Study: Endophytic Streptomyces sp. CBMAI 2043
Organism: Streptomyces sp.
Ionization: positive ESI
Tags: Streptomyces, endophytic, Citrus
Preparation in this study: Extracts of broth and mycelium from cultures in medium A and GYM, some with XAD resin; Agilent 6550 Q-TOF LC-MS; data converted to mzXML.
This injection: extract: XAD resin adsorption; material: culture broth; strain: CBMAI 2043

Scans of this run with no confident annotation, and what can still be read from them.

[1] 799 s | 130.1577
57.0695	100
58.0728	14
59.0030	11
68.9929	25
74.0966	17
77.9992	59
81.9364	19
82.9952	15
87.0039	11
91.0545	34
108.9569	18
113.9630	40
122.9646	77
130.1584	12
Ion formula probably C8H20N+. Some main peaks are unassigned, so the spectrum may be mixed.

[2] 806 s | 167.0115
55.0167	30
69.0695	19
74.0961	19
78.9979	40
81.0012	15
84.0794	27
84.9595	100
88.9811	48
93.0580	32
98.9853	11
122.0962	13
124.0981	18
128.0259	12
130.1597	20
Formula: undetermined. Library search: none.

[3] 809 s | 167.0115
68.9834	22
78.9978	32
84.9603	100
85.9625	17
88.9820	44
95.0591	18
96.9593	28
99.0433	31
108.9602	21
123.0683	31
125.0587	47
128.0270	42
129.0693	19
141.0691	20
Formula: undetermined. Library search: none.

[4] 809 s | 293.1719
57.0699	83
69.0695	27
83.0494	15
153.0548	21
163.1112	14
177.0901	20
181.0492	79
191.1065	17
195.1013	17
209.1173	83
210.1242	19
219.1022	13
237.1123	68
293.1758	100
Ion formula probably C17H25O4+. This scan alone may not settle the call. Confidence 0.82.
Fragment ions: m/z 57.0699 C4H9+; m/z 69.0695 C5H9+; m/z 83.0494 C5H7O+; m/z 153.0548 C8H9O3+; m/z 163.1112 C11H15O+; m/z 181.0492 C9H9O4+; m/z 191.1065 C12H15O2+; m/z 195.1013 C11H15O3+; m/z 209.1173 C12H17O3+; m/z 210.1242 C12H18O3+•; m/z 219.1022 C13H15O3+; m/z 237.1123 C13H17O4+; m/z 293.1758 precursor

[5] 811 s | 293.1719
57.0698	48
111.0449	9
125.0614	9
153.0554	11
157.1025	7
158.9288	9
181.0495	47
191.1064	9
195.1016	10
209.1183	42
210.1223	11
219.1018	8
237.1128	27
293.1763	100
Ion formula probably C17H25O4+. This scan alone may not settle the call. Confidence 0.82.
Fragment ions: m/z 57.0698 C4H9+; m/z 111.0449 C6H7O2+; m/z 153.0554 C8H9O3+; m/z 181.0495 C9H9O4+; m/z 191.1064 C12H15O2+; m/z 195.1016 C11H15O3+; m/z 209.1183 C12H17O3+; m/z 219.1018 C13H15O3+; m/z 237.1128 C13H17O4+; m/z 293.1763 precursor

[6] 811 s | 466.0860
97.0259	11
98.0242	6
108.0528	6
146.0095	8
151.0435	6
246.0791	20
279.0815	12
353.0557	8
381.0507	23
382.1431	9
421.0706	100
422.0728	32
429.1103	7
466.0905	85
Losses from the precursor: CH3NO to 421.0706. Small ions: 98.0242 C4H4NO2+. Formula: undetermined. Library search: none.

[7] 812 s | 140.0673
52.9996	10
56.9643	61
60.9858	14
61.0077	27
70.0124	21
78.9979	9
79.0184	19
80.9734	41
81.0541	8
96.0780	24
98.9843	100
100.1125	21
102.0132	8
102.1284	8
Ion formula probably C5H11NNaO2+. The call may need more than this one scan. Some main peaks are unassigned, so the spectrum may be mixed.

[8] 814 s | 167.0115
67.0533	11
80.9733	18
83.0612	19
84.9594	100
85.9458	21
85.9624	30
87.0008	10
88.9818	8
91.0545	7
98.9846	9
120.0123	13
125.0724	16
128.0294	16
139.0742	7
Formula: undetermined. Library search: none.
